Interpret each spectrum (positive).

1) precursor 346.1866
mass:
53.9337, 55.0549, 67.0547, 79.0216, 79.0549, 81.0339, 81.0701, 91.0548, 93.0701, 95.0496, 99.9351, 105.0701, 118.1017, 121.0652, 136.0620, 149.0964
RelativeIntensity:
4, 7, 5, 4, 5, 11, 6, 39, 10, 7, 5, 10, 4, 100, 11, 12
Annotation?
Likely formula C16H24O7 ([M+NH4]+, ion C16H28NO7+). Estimated probability 0.89. tR 18.3 min.
Peaks:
55.0549 = C4H7+
67.0547 = C5H7+
79.0549 = C6H7+
81.0339 = C5H5O+
81.0701 = C6H9+
91.0548 = C7H7+
93.0701 = C7H9+
95.0496 = C6H7O+
105.0701 = C8H9+
121.0652 = C8H9O+
149.0964 = C10H13O+

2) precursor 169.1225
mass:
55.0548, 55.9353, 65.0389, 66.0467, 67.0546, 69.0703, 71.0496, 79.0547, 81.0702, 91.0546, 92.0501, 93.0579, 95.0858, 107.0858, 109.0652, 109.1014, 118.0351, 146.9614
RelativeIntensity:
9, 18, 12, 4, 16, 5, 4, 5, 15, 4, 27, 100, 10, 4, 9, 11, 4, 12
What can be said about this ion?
Likely formula C10H16O2 ([M+H]+, ion C10H17O2+). Much of the strong signal is not assigned to this ion. tR 19.2 min.

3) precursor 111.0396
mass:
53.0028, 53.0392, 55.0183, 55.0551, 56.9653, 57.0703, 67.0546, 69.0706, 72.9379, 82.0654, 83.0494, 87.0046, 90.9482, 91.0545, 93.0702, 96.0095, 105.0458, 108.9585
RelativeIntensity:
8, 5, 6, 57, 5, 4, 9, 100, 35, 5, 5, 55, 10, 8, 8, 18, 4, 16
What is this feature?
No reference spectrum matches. No formula scored well. tR 19.0 min.

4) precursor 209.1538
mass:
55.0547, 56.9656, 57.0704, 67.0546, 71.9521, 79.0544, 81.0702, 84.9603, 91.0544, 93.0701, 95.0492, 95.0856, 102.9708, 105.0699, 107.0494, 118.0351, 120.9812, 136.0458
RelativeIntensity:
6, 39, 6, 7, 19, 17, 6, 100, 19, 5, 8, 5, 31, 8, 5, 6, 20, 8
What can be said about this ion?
The ion is C13H21O2+. This ion alone may not settle the call. Much of the strong signal is not assigned to this ion. tR 20.9 min.

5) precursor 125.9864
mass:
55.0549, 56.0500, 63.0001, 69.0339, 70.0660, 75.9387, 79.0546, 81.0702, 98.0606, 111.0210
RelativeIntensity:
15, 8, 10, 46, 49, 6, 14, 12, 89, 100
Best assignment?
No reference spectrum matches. No formula scored well. tR 19.2 min.

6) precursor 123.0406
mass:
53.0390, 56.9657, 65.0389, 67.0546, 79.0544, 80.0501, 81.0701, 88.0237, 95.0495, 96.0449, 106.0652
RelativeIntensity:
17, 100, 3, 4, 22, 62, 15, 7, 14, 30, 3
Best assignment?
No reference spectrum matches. No formula scored well. Fragments with one fitting formula: 53.0390 C4H5+. tR 18.1 min.

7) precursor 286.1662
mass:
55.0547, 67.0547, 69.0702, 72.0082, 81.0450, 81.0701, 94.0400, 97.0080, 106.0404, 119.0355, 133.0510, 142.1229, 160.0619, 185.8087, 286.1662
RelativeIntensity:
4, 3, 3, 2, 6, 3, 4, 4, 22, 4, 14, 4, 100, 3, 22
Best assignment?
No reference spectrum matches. Tentative formulas, best first: C15H20N5O+ 0.89. If right, neutral C15H19N5O, [M+H]+. If C15H20N5O+: fragment formulas: 160.0619 C7H6N5+, 133.0510 C6H5N4+, 119.0355 C5H3N4+, 106.0404 C5H4N3+, 81.0450 C4H5N2+. tR 19.6 min.

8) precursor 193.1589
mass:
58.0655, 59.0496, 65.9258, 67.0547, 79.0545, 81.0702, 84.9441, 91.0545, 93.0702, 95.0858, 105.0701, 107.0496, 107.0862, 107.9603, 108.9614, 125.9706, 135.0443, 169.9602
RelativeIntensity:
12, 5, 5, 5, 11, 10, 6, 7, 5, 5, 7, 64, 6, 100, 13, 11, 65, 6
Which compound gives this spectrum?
Likely formula C13H20O ([M+H]+, ion C13H21O+). Much of the strong signal is not assigned to this ion. tR 20.5 min.

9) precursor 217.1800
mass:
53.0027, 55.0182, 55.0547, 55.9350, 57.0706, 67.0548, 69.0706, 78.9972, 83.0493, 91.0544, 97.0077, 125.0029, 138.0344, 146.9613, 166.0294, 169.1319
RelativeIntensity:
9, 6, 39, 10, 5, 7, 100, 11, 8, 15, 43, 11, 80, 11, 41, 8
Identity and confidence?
Likely formula C12H24O3 ([M+H]+, ion C12H25O3+). Much of the strong signal is not assigned to this ion. tR 20.9 min.

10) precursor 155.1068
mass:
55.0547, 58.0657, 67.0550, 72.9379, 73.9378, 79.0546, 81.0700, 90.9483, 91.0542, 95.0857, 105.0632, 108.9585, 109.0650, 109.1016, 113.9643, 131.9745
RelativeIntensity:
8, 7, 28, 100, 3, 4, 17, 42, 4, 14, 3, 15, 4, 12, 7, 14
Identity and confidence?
Likely formula C9H14O2 ([M+H]+, ion C9H15O2+). Much of the strong signal is not assigned to this ion. tR 17.3 min.

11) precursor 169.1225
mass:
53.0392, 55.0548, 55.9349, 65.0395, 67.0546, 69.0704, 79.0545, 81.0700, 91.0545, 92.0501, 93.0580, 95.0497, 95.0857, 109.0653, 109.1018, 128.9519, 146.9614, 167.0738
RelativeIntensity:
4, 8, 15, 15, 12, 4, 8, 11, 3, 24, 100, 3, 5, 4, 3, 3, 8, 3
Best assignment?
Likely formula C10H16O2 ([M+H]+, ion C10H17O2+). Much of the strong signal is not assigned to this ion. tR 20.4 min.

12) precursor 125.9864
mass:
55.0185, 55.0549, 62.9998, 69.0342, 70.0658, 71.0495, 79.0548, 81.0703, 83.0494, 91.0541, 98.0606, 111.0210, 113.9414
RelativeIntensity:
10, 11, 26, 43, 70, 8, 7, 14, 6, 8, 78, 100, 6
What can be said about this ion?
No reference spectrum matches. No formula scored well. tR 17.9 min.

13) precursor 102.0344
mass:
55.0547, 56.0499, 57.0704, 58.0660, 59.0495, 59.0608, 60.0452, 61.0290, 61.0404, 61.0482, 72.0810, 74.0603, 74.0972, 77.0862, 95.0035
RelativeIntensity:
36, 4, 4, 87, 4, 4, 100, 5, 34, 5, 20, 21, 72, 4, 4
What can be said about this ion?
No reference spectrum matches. No formula scored well. tR 19.9 min.

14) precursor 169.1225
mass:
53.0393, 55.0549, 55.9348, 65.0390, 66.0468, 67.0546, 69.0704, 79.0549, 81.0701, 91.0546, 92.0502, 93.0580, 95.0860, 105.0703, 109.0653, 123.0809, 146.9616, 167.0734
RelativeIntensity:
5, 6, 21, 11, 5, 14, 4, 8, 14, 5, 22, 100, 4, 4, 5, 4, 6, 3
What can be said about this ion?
Likely formula C10H16O2 ([M+H]+, ion C10H17O2+). Much of the strong signal is not assigned to this ion. tR 18.6 min.

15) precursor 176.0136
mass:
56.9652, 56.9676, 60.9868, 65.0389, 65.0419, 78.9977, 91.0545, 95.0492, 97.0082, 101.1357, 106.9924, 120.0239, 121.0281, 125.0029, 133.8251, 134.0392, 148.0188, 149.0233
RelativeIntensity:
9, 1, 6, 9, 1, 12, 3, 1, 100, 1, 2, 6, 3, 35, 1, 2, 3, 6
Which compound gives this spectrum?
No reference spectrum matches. No formula scored well. tR 19.7 min.

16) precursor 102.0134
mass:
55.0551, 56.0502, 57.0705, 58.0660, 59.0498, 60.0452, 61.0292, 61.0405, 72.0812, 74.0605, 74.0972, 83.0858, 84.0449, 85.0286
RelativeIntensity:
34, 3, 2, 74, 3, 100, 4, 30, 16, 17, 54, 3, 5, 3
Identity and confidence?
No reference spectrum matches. No formula scored well. tR 19.7 min.

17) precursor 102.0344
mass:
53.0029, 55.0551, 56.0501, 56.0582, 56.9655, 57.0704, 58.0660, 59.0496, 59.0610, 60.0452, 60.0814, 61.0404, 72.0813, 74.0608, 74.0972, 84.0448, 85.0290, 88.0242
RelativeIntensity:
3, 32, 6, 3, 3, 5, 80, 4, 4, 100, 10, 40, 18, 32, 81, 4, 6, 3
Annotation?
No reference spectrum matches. No formula scored well. tR 18.2 min.

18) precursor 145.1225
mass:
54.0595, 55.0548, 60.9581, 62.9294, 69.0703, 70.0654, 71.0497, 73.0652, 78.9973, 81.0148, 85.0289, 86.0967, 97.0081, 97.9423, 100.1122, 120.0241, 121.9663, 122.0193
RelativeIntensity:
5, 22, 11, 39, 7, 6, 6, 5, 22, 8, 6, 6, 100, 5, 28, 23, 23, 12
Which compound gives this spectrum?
Likely formula C8H16O2 ([M+H]+, ion C8H17O2+). Much of the strong signal is not assigned to this ion. tR 18.1 min.

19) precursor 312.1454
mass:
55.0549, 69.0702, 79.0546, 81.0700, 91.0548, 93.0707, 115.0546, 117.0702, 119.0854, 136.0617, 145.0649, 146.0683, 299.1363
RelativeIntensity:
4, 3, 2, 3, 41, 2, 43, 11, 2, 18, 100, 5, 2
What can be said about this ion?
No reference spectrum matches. Tentative formulas, best first: C16H18N5O2+ 0.79. If right, neutral C16H17N5O2, [M+H]+. If C16H18N5O2+: main product ions: 145.0649 C10H9O+, 136.0617 C5H6N5+, 117.0702 C9H9+, 115.0546 C9H7+, 91.0548 C7H7+. tR 19.8 min.

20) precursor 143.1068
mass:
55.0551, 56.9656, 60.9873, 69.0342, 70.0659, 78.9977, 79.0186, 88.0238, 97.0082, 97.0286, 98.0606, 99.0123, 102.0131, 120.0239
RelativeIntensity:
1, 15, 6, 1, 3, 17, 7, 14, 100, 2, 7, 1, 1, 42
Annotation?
Ion formula probably C8H15O2+. The call may need more than this one scan. Much of the strong signal is not assigned to this ion. tR 19.8 min.

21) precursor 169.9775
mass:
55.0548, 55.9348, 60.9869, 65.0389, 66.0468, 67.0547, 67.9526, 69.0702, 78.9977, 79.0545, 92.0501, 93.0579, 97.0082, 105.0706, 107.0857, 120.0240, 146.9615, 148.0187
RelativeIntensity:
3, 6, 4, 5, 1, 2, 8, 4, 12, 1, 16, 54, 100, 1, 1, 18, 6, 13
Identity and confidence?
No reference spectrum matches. No formula scored well. tR 20.3 min.

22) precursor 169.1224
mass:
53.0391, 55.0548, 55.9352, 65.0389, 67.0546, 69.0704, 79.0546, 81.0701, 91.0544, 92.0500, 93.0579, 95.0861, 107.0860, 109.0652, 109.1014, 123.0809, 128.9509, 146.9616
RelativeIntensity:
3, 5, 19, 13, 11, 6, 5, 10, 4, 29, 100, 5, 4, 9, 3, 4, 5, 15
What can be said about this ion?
Likely formula C10H16O2 ([M+H]+, ion C10H17O2+). Much of the strong signal is not assigned to this ion. tR 17.9 min.

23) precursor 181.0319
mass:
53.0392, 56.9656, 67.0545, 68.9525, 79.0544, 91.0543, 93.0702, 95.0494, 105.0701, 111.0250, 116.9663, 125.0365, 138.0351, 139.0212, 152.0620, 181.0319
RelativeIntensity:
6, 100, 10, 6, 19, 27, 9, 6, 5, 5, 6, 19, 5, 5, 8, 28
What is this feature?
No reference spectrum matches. No formula scored well. Fragments with one fitting formula: 105.0701 C8H9+, 95.0494 C6H7O+, 93.0702 C7H9+, 91.0543 C7H7+, 79.0544 C6H7+, 67.0545 C5H7+, 53.0392 C4H5+. Commonly read as 91.0543 (benzyl or tropylium), though other structures fit. tR 17.7 min.

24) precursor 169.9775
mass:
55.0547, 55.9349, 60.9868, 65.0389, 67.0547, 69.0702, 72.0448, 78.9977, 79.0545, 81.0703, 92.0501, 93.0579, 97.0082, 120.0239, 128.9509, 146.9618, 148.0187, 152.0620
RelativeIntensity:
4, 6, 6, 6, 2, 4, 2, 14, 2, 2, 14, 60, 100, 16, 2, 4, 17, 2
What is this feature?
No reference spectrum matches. No formula scored well. tR 20.0 min.

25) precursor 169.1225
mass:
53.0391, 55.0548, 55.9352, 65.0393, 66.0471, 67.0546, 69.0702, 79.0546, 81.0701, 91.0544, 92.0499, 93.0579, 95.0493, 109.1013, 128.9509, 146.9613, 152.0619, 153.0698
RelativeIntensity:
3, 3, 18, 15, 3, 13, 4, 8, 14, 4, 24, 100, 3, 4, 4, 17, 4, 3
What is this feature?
Likely formula C10H16O2 ([M+H]+, ion C10H17O2+). Much of the strong signal is not assigned to this ion. tR 19.7 min.

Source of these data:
MS platform: Thermo-Fisher Q-Orbitrap MS/MS
Study design: Non-targeted UHPLC-Q-Exactive screening of pyrrolizidine alkaloids in Chinese medicinal plants. Runs are plant extracts.
Preparation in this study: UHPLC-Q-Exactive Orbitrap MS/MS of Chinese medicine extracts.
Study: B metadata-massive datasets upload-2021-11-1
MassIVE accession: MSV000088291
